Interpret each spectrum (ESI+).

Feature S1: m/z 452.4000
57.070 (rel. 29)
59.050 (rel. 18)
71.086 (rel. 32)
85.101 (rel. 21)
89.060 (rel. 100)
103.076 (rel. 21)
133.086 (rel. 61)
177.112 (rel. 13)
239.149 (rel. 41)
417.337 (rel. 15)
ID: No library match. No confident formula. Small ions: 89.060 C4H9O2+, 85.101 C6H13+, 71.086 C5H11+, 59.050 C3H7O+, 57.070 C4H9+. Possible markers: 89.060 (polyethylene glycol unit). Retention 5.1 min.

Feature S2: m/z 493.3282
57.070 (rel. 12) <C4H9+>
71.013 (rel. 12) <C3H3O2+>
71.086 (rel. 6) <C5H11+>
87.044 (rel. 5) <C4H7O2+>
89.024 (rel. 75) <C3H5O3+>
89.060 (rel. 8)
99.008 (rel. 7) <C4H3O3+>
145.086 (rel. 36) <C7H13O3+>
317.159 (rel. 10)
493.330 (rel. 100) <C30H46NaO4+ (precursor)>
ID: Best ion formula, uncertain: C30H46NaO4+. A better scan would help confirm this. Estimated probability 0.81. Retention 5.1 min.
Possible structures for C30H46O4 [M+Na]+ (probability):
  enoxolone, CC1(C(=O)O)CCC2(C)CCC3(C)C(=CC(=O)C4C5(C)CCC(O)C(C)(C)C5CCC43C)C2C1 (0.15)
  something else (0.85)

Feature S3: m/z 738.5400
67.055 (rel. 13) <C5H7+>
69.070 (rel. 7) <C5H9+>
81.070 (rel. 20) <C6H9+>
89.060 (rel. 41) <C4H9O2+>
95.086 (rel. 21) <C7H11+>
109.101 (rel. 9) <C8H13+>
133.086 (rel. 22) <C6H13O3+>
177.113 (rel. 6) <C8H17O4+>
307.263 (rel. 100) <C20H35O2+>
308.266 (rel. 19)
ID: Tentatively CCCCCC=CCC=CCCCCCCCC(=O)OCCOCCOCCOCCOCCOCCOCCOCCOCCOCCO or a related isomer (C38H72O12, [M+NH4]+). Estimated probability 0.67. Retention 5.0 min.
Possible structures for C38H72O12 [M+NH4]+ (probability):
  CCCCCC=CCC=CCCCCCCCC(=O)OCCOCCOCCOCCOCCOCCOCCOCCOCCOCCO (0.67)
  something else (0.33)

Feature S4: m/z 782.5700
57.070 (rel. 16) <C4H9+>
67.055 (rel. 14) <C5H7+>
81.070 (rel. 22) <C6H9+>
89.060 (rel. 64)
95.086 (rel. 26) <C7H11+>
109.101 (rel. 14) <C8H13+>
133.086 (rel. 38)
184.074 (rel. 84)
307.263 (rel. 100) <C20H35O2+>
308.267 (rel. 22)
ID: Ion formula C42H82NNaO8P+; adduct and structure open. Likely class: Glycerophospholipids. A better scan would help confirm this. Estimated probability 0.91. Retention 5.0 min.

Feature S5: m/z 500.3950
57.070 (rel. 51) <C4H9+>
71.086 (rel. 41) <C5H11+>
85.101 (rel. 32) <C6H13+>
89.060 (rel. 100)
121.065 (rel. 84) <C8H9O+>
133.086 (rel. 68)
165.091 (rel. 56) <C10H13O2+>
209.117 (rel. 22) <C12H17O3+>
315.180 (rel. 98) <C16H27O6+>
316.184 (rel. 15)
ID: Tentatively CCCCCCCCCCCCc1ccc(OCCOCCOCCOCCOCCO)cc1 or a related isomer (C28H50O6, [M+NH4]+). Likely class: Benzene and substituted derivatives. Estimated probability 0.51. Retention 5.0 min.
Possible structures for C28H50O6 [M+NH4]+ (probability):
  CCCCCCCCCCCCc1ccc(OCCOCCOCCOCCOCCO)cc1 (0.17)
  CCCCCCCCCC(C)(C)c1ccc(OCCOCCOCCOCCOCCO)cc1 (in silico) (0.05)
  something else (0.78)

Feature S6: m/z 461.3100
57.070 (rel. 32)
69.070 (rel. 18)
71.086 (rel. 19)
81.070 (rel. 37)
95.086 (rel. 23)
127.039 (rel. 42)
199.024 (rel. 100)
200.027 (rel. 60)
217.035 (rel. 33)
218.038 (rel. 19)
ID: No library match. No confident formula. Small ions: 95.086 C7H11+, 81.070 C6H9+, 71.086 C5H11+, 69.070 C5H9+, 57.070 C4H9+. Retention 5.1 min.

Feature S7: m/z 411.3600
57.070 (rel. 25) <C4H9+>
71.086 (rel. 21) <C5H11+>
81.070 (rel. 30) <C6H9+>
85.101 (rel. 17) <C6H13+>
89.060 (rel. 19)
121.065 (rel. 29) <C8H9O+>
133.086 (rel. 9)
165.091 (rel. 22)
227.128 (rel. 42)
411.363 (rel. 100) <C29H47O+ (precursor)>
ID: Best ion formula, uncertain: C29H47O+. Estimated probability 0.54. Retention 5.1 min.
Possible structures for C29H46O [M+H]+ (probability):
  Stigmasta-3,5-dien-7-one, CCC(CCC(C)C1CCC2C3C(=O)C=C4C=CCCC4(C)C3CCC12C)C(C)C (0.34)
  CCC(CCC(C)C1CCC2C3=CC=C4CC(O)C=CC4(C)C3CCC21C)C(C)C (0.04)
  something else (0.62)

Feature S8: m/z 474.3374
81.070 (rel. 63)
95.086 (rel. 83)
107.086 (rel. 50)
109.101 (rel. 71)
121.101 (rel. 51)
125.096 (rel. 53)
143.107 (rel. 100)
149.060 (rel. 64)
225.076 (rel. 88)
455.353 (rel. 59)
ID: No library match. No confident formula. Small ions: 121.101 C9H13+, 109.101 C8H13+, 107.086 C8H11+, 95.086 C7H11+, 81.070 C6H9+. Retention 4.9 min.

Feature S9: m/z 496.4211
57.070 (rel. 35) <C4H9+>
71.086 (rel. 39) <C5H11+>
73.065 (rel. 4) <C4H9O+>
85.101 (rel. 26) <C6H13+>
89.060 (rel. 100)
133.086 (rel. 56)
177.112 (rel. 16)
283.175 (rel. 18) <C12H27O7+>
479.394 (rel. 12) <C26H55O7+>
480.398 (rel. 4)
ID: Tentatively 3,6,9,12,15,18-Hexaoxadotriacontan-1-ol, CCCCCCCCCCCCCCOCCOCCOCCOCCOCCOCCO or a related isomer (C26H54O7, [M+NH4]+). Likely class: Organooxygen compounds. Estimated probability 0.58. Retention 5.0 min.
Possible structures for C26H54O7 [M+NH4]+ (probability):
  3,6,9,12,15,18-Hexaoxadotriacontan-1-ol, CCCCCCCCCCCCCCOCCOCCOCCOCCOCCOCCO (0.58)
  something else (0.42)

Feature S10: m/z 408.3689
57.070 (rel. 32) <C4H9+>
71.086 (rel. 35) <C5H11+>
85.101 (rel. 23) <C6H13+>
89.060 (rel. 100)
133.086 (rel. 45)
151.097 (rel. 6) <C6H15O4+>
177.112 (rel. 10)
195.123 (rel. 58) <C8H19O5+>
391.342 (rel. 25) <C22H47O5+>
392.346 (rel. 7)
ID: Tentatively 2-[2-[2-(2-tetradecoxyethoxy)ethoxy]ethoxy]ethanol, CCCCCCCCCCCCCCOCCOCCOCCOCCO or a related isomer (C22H46O5, [M+NH4]+). Likely class: Organooxygen compounds. Estimated probability 0.69. Retention 5.0 min.
Possible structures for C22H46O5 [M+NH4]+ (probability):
  2-[2-[2-(2-tetradecoxyethoxy)ethoxy]ethoxy]ethanol, CCCCCCCCCCCCCCOCCOCCOCCOCCO (0.69)
  something else (0.31)

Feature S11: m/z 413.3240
57.070 (rel. 12) <C4H9+>
71.086 (rel. 9) <C5H11+>
81.070 (rel. 5) <C6H9+>
85.101 (rel. 7) <C6H13+>
89.060 (rel. 7)
121.065 (rel. 13) <C8H9O+>
133.086 (rel. 3)
165.091 (rel. 10)
227.128 (rel. 16)
413.325 (rel. 100) <C22H46NaO5+ (precursor)>
ID: Best ion formula, uncertain: C22H46NaO5+. Another ion of the same compound would help confirm this. Estimated probability 0.89. Retention 5.0 min.

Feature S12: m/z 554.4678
57.070 (rel. 45) <C4H9+>
71.086 (rel. 54) <C5H11+>
73.029 (rel. 12) <C3H5O2+>
85.101 (rel. 44) <C6H13+>
87.044 (rel. 7) <C4H7O2+>
89.060 (rel. 100)
103.039 (rel. 11) <C4H7O3+>
133.086 (rel. 65)
177.112 (rel. 18)
327.201 (rel. 13) <C14H31O8+>
ID: Ion C29H64NO8+, likely [M+NH4]+ of C29H60O8; structure open. Estimated probability 0.87. Retention 5.0 min.
Possible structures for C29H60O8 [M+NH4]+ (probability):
  CCCCCCCCCCCCCCCOCCOCCOCCOCCOCCOCCOCCO (0.30)
  something else (0.70)

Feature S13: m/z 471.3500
83.086 (rel. 12) <C6H11+>
95.086 (rel. 22) <C7H11+>
149.060 (rel. 30) <C9H9O2+>
209.133 (rel. 16) <C16H17+>
227.144 (rel. 24) <C16H19O+>
245.154 (rel. 46) <C16H21O2+>
383.331 (rel. 23) <C27H43O+>
425.342 (rel. 13) <C29H45O2+>
453.337 (rel. 100) <C30H45O3+>
454.341 (rel. 35)
ID: Best ion formula, uncertain: C30H47O4+. A better scan would help confirm this. Estimated probability 0.79. Retention 5.0 min.

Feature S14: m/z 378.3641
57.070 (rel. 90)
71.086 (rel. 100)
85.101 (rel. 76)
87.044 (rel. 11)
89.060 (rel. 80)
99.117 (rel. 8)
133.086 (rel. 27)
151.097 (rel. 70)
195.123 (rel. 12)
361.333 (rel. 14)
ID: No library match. No confident formula. Small ions: 99.117 C7H15+, 89.060 C4H9O2+, 87.044 C4H7O2+, 85.101 C6H13+, 71.086 C5H11+, 57.070 C4H9+. Possible markers: 89.060 (polyethylene glycol unit). Retention 5.0 min.

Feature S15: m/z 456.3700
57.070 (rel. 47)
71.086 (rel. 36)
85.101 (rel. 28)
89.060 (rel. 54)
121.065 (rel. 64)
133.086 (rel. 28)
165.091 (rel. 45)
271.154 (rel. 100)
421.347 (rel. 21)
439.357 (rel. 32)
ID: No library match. No confident formula. Small ions: 89.060 C4H9O2+, 85.101 C6H13+, 71.086 C5H11+, 57.070 C4H9+. Possible markers: 89.060 (polyethylene glycol unit). Retention 5.1 min.

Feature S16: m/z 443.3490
57.070 (rel. 10) <C4H9+>
69.070 (rel. 9) <C5H9+>
71.086 (rel. 11) <C5H11+>
81.070 (rel. 11) <C6H9+>
95.086 (rel. 15) <C7H11+>
121.065 (rel. 8) <C8H9O+>
271.152 (rel. 8)
407.331 (rel. 15) <C29H43O+>
425.342 (rel. 10) <C29H45O2+>
443.350 (rel. 100) <C29H47O3+ (precursor)>
ID: Best ion formula, uncertain: C29H47O3+. A better scan would help confirm this. Estimated probability 0.80. Retention 5.0 min.

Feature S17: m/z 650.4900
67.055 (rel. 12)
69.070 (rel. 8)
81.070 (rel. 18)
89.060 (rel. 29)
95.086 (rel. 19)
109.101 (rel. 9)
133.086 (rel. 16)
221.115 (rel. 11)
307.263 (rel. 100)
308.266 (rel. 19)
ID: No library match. No confident formula. Small ions: 109.101 C8H13+, 95.086 C7H11+, 89.060 C4H9O2+, 81.070 C6H9+, 69.070 C5H9+, 67.055 C5H7+. Possible markers: 89.060 (polyethylene glycol unit). Retention 5.1 min.

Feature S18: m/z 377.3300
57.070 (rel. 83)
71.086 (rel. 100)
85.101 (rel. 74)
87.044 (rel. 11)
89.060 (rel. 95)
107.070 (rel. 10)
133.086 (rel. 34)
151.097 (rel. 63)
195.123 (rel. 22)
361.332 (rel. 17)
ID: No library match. No confident formula. Small ions: 107.070 C4H11O3+, 89.060 C4H9O2+, 87.044 C4H7O2+, 85.101 C6H13+, 71.086 C5H11+, 57.070 C4H9+. Possible markers: 89.060 (polyethylene glycol unit). Retention 5.0 min.

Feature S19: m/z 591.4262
69.070 (rel. 2)
71.086 (rel. 2)
81.070 (rel. 18) <C6H9+>
85.029 (rel. 3)
95.086 (rel. 3)
107.049 (rel. 3)
157.101 (rel. 3)
411.363 (rel. 100) <C29H47O+>
412.366 (rel. 31)
429.373 (rel. 5) <C29H49O2+>
ID: Tentatively CCC(CCC(C)C1CCC2C3C(=O)C=C4CC(OC5OC(CO)C(O)C(O)C5O)CCC4(C)C3CCC12C)C(C)C or a related isomer (C35H58O7, [M+H]+). Likely class: Steroids and steroid derivatives. Estimated probability 0.67. Retention 5.1 min.
Possible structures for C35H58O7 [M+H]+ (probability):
  CCC(CCC(C)C1CCC2C3C(=O)C=C4CC(OC5OC(CO)C(O)C(O)C5O)CCC4(C)C3CCC12C)C(C)C (0.67)
  something else (0.33)

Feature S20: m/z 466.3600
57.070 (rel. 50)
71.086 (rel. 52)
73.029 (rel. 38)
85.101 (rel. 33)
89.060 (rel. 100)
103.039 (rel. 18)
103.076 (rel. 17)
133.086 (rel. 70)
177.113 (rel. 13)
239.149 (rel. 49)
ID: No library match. No confident formula. Small ions: 103.039 C4H7O3+, 89.060 C4H9O2+, 85.101 C6H13+, 73.029 C3H5O2+, 71.086 C5H11+, 57.070 C4H9+. Possible markers: 89.060 (polyethylene glycol unit). Retention 5.1 min.

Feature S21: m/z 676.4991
57.070 (rel. 35) <C4H9+>
71.086 (rel. 27) <C5H11+>
85.101 (rel. 18) <C6H13+>
87.044 (rel. 20) <C4H7O2+>
89.060 (rel. 100)
121.065 (rel. 16) <C8H9O+>
133.086 (rel. 62)
177.113 (rel. 20)
289.252 (rel. 15) <C20H33O+>
333.279 (rel. 19) <C22H37O2+>
ID: Tentatively CCCCCCCCCCCCc1ccc(OCCOCCOCCOCCOCCOCCOCCOCCOCCO)cc1 or a related isomer (C36H66O10, [M+NH4]+). Likely class: Phenol ethers. Estimated probability 0.53. Retention 5.0 min.
Possible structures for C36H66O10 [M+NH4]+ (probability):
  CCCCCCCCCCCCc1ccc(OCCOCCOCCOCCOCCOCCOCCOCCOCCO)cc1 (0.31)
  something else (0.69)

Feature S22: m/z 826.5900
67.055 (rel. 14) <C5H7+>
69.070 (rel. 8) <C5H9+>
81.070 (rel. 23) <C6H9+>
87.044 (rel. 9) <C4H7O2+>
89.060 (rel. 63) <C4H9O2+>
95.086 (rel. 20) <C7H11+>
109.101 (rel. 11) <C8H13+>
133.086 (rel. 35) <C6H13O3+>
307.263 (rel. 100) <C20H35O2+>
308.267 (rel. 17)
ID: Ion C42H84NO14+, likely [M+NH4]+ of C42H80O14; structure open. Estimated probability 0.77. Retention 5.0 min.
Possible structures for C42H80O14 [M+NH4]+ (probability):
  CCCCCC=CCC=CCCCCCCCC(=O)OCCOCCOCCOCCOCCOCCOCCOCCOCCOCCOCCOCCO (in silico) (0.18)
  something else (0.82)

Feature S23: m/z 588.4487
57.070 (rel. 35) <C4H9+>
71.086 (rel. 30) <C5H11+>
85.101 (rel. 18) <C6H13+>
89.060 (rel. 100)
121.065 (rel. 36) <C8H9O+>
133.086 (rel. 63)
165.091 (rel. 24) <C10H13O2+>
289.252 (rel. 15) <C20H33O+>
333.279 (rel. 19)
403.233 (rel. 15) <C20H35O8+>
ID: Tentatively CCCCCCCCCCCCc1ccc(OCCOCCOCCOCCOCCOCCOCCO)cc1 or a related isomer (C32H58O8, [M+NH4]+). Estimated probability 0.52. Retention 5.0 min.
Possible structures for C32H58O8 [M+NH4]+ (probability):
  CCCCCCCCCCCCc1ccc(OCCOCCOCCOCCOCCOCCOCCO)cc1 (0.09)
  CCCCCCCCCCC(C)c1ccc(OCCOCCOCCOCCOCCOCCOCCO)cc1 (in silico) (0.03)
  something else (0.88)

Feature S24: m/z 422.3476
57.070 (rel. 58) <C4H9+>
71.086 (rel. 58) <C5H11+>
73.029 (rel. 37) <C3H5O2+>
85.101 (rel. 43) <C6H13+>
87.044 (rel. 22) <C4H7O2+>
89.060 (rel. 100)
103.039 (rel. 18) <C4H7O3+>
133.086 (rel. 45)
180.990 (rel. 44)
195.123 (rel. 71) <C8H19O5+>
ID: Ion C22H48NO6+, likely [M+NH4]+ of C22H44O6; structure open. A better scan would help confirm this. Estimated probability 0.84. Retention 5.1 min.

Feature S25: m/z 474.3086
57.070 (rel. 25) <C4H9+>
113.023 (rel. 46) <C5H5O3+>
125.096 (rel. 15) <C8H13O+>
143.107 (rel. 42) <C8H15O2+>
149.060 (rel. 13) <C9H9O2+>
151.003 (rel. 24)
197.008 (rel. 100) <C8H5O6+>
215.019 (rel. 37) <C8H7O7+>
253.071 (rel. 14) <C12H13O6+>
271.081 (rel. 22)
ID: Best ion formula, uncertain: C24H44NO8+. Estimated probability 0.58. Retention 5.0 min.
Possible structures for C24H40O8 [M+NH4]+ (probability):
  CC(C)COC(=O)C1C(C(=O)OCC(C)C)C(C(=O)OCC(C)C)C1C(=O)OCC(C)C (0.23)
  something else (0.77)

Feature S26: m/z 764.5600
57.071 (rel. 27) <C4H9+>
71.086 (rel. 23) <C5H11+>
85.101 (rel. 19) <C6H13+>
87.044 (rel. 26) <C4H7O2+>
89.060 (rel. 100)
121.065 (rel. 10) <C8H9O+>
133.086 (rel. 56)
177.112 (rel. 12)
307.263 (rel. 11) <C20H35O2+>
333.279 (rel. 11) <C22H37O2+>
ID: Best ion formula, uncertain: C44H79NO7P+. A better scan would help confirm this. Estimated probability 0.69. Retention 5.0 min.

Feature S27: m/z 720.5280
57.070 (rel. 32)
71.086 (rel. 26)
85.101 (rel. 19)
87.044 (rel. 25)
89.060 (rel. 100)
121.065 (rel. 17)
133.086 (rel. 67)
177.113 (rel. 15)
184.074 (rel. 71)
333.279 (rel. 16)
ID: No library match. No confident formula. Small ions: 89.060 C4H9O2+, 87.044 C4H7O2+, 85.101 C6H13+, 71.086 C5H11+, 57.070 C4H9+. Possible markers: 89.060 (polyethylene glycol unit). Retention 5.0 min.

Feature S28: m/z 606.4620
60.045 (rel. 19)
67.055 (rel. 12) <C5H7+>
81.070 (rel. 19) <C6H9+>
89.060 (rel. 30)
95.086 (rel. 17) <C7H11+>
106.050 (rel. 50)
109.101 (rel. 10) <C8H13+>
133.086 (rel. 15)
307.263 (rel. 100) <C20H35O2+>
308.266 (rel. 21)
ID: Best ion formula, uncertain: C32H64NO9+. A better scan would help confirm this. Estimated probability 0.82. Retention 5.1 min.

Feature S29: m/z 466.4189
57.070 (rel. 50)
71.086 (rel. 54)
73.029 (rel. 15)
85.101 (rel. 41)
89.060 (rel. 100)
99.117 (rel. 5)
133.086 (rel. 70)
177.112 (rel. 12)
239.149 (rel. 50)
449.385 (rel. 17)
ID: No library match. No confident formula. Small ions: 99.117 C7H15+, 89.060 C4H9O2+, 85.101 C6H13+, 73.029 C3H5O2+, 71.086 C5H11+, 57.070 C4H9+. Possible markers: 89.060 (polyethylene glycol unit). Retention 5.0 min.

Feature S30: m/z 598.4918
57.070 (rel. 42) <C4H9+>
71.086 (rel. 48) <C5H11+>
73.029 (rel. 15) <C3H5O2+>
85.101 (rel. 39) <C6H13+>
87.044 (rel. 9) <C4H7O2+>
89.060 (rel. 100)
103.039 (rel. 8) <C4H7O3+>
133.086 (rel. 64)
177.112 (rel. 19)
371.228 (rel. 7) <C16H35O9+>
ID: Tentatively CCCCCCCCCCCCCCCOCCOCCOCCOCCOCCOCCOCCOCCO or a related isomer (C31H64O9, [M+NH4]+). Likely class: Organooxygen compounds. Estimated probability 0.64. Retention 5.0 min.
Possible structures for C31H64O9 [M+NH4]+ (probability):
  CCCCCCCCCCCCCCCOCCOCCOCCOCCOCCOCCOCCOCCO (0.64)
  something else (0.36)

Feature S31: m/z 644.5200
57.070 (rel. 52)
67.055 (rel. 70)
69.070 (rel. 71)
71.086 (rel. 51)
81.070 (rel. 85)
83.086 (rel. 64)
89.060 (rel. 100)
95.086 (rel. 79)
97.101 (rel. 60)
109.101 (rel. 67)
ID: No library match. No confident formula. Small ions: 109.101 C8H13+, 97.101 C7H13+, 95.086 C7H11+, 89.060 C4H9O2+, 83.086 C6H11+, 81.070 C6H9+, 71.086 C5H11+, 69.070 C5H9+, 67.055 C5H7+, 57.070 C4H9+. Possible markers: 89.060 (polyethylene glycol unit). Retention 5.1 min.

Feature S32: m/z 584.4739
57.070 (rel. 31) <C4H9+>
71.086 (rel. 37) <C5H11+>
73.065 (rel. 6) <C4H9O+>
85.101 (rel. 25) <C6H13+>
87.044 (rel. 5) <C4H7O2+>
89.060 (rel. 100) <C4H9O2+>
117.091 (rel. 5) <C6H13O2+>
133.086 (rel. 58) <C6H13O3+>
177.112 (rel. 17) <C8H17O4+>
371.228 (rel. 7) <C16H35O9+>
ID: Tentatively CCCCCCCCCCCCCCOCCOCCOCCOCCOCCOCCOCCOCCO or a related isomer (C30H62O9, [M+NH4]+). Likely class: Organooxygen compounds. Estimated probability 0.51. Retention 5.0 min.
Possible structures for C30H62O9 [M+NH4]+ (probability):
  CCCCCCCCCCCCCCOCCOCCOCCOCCOCCOCCOCCOCCO (0.51)
  something else (0.49)

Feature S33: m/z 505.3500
57.070 (rel. 7) <C4H9+>
71.086 (rel. 8) <C5H11+>
89.060 (rel. 7)
95.086 (rel. 5) <C7H11+>
109.101 (rel. 4) <C8H13+>
133.086 (rel. 4)
201.112 (rel. 15) <C10H17O4+>
225.110 (rel. 19) <C10H18NaO4+>
289.165 (rel. 6) <C14H25O6+>
505.350 (rel. 100) <C28H50NaO6+ (precursor)>
ID: Best ion formula, uncertain: C28H50NaO6+. Estimated probability 0.58. Retention 5.1 min.

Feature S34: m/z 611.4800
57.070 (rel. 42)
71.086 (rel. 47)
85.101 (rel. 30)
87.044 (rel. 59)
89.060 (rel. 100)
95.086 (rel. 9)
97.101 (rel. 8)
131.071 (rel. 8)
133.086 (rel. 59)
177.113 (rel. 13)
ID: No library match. No confident formula. Small ions: 97.101 C7H13+, 95.086 C7H11+, 89.060 C4H9O2+, 87.044 C4H7O2+, 85.101 C6H13+, 71.086 C5H11+, 57.070 C4H9+. Possible markers: 89.060 (polyethylene glycol unit). Retention 4.9 min.

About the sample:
Organism or sample type: Homo sapiens
Acquired on: Q Exactive
Extract: ethanol-water (9:1)
Method: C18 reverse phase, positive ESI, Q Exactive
Material: feces
Time: day 4
Keywords: SEED, untargeted metabolomics, fecal
